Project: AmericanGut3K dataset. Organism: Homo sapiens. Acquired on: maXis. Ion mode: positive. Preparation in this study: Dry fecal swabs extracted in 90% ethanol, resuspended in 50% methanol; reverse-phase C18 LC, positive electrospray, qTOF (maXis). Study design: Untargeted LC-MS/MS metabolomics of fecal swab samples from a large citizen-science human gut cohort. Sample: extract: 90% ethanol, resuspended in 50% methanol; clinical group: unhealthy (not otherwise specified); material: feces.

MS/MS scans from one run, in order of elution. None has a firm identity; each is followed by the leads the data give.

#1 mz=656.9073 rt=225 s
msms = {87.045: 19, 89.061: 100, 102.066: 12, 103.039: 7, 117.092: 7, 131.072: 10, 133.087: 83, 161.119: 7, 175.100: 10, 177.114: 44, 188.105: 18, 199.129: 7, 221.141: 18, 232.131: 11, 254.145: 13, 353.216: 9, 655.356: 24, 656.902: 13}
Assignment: Low-mass fragments fit 131.072 C6H11O3+, 103.039 C4H7O3+, 102.066 C3H8N3O+, 89.061 C4H9O2+, 87.045 C4H7O2+. Formula: undetermined. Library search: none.

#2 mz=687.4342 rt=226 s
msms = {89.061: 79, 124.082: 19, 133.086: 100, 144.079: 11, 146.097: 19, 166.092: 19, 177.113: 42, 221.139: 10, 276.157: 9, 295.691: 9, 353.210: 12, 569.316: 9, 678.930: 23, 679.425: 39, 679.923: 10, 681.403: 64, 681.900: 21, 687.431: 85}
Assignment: Low-mass fragments fit 146.097 C10H12N+, 89.061 C4H9O2+. Formula: undetermined. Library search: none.

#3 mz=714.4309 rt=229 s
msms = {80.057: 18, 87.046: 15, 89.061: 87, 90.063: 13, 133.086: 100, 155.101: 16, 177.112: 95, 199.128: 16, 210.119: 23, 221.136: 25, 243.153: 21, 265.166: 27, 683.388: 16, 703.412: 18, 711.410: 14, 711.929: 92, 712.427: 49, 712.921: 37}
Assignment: Low-mass fragments fit 89.061 C4H9O2+. Formula: undetermined. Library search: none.
